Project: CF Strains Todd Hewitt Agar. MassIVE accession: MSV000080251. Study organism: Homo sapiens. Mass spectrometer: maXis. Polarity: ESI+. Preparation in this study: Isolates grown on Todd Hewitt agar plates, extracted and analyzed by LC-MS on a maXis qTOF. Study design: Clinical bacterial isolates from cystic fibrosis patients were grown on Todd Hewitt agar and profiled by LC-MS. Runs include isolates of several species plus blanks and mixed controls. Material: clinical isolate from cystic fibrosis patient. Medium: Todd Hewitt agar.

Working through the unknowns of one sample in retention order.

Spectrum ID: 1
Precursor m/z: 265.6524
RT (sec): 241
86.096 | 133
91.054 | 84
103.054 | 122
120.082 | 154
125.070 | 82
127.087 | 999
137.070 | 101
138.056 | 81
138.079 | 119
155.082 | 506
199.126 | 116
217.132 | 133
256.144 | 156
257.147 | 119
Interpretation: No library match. No confident formula.

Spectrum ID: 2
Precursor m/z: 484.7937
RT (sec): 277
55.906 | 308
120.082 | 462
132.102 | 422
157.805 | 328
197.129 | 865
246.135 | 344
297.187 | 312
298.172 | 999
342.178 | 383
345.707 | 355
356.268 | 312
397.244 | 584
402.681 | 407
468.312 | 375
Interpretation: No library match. No confident formula. Low-mass fragments fit 132.102 C6H14NO2+.

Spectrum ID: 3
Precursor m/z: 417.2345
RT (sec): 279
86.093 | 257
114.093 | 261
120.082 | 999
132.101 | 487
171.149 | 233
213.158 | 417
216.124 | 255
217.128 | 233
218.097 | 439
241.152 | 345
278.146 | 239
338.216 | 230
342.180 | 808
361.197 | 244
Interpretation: Tentative composition C18H33N4O7+. The call may need more than this one scan. Estimated probability 0.63.
Peak assignments: m/z 120.082 C8H10N+; m/z 132.101 C6H14NO2+; m/z 171.149 C9H19N2O+; m/z 213.158 C11H21N2O2+; m/z 216.124 C10H18NO4+; m/z 217.128 C8H17N4O3+; m/z 218.097 C16H12N+ loss of C2H21N3O7; m/z 241.152 C12H21N2O3+ loss of C6H12N2O4; m/z 361.197 C16H29N2O7+ loss of C2H4N2

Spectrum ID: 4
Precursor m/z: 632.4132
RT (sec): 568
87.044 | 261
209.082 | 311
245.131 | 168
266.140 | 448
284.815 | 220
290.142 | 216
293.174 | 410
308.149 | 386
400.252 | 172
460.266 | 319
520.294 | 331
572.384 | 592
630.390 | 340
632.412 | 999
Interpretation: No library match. No confident formula. Low-mass fragments fit 87.044 C4H7O2+.

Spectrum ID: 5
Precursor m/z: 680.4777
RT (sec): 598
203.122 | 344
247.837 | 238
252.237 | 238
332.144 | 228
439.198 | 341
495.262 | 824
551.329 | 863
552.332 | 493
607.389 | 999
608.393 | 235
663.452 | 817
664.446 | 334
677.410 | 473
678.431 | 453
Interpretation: Tentative composition C42H67NO4P+.

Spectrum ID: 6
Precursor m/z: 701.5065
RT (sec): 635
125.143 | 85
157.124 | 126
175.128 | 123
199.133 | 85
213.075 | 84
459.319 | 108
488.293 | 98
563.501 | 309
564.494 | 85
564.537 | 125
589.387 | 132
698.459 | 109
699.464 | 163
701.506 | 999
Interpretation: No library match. No confident formula.

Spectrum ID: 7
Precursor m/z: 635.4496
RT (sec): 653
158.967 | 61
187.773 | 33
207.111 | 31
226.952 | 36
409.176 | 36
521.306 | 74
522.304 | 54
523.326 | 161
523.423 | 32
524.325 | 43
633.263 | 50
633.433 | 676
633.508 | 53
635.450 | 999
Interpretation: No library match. Tentative formulas, best first: C35H64NaO8+ (55% of fragment height).

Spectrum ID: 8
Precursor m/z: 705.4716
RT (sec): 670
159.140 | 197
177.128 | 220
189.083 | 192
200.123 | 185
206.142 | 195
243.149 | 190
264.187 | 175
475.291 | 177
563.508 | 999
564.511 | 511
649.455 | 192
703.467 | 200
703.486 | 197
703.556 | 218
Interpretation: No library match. No confident formula.

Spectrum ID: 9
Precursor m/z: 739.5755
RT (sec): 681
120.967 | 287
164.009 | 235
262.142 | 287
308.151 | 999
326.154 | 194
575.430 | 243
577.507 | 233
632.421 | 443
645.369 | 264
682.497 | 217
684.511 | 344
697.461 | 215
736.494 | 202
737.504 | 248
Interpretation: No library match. No confident formula.
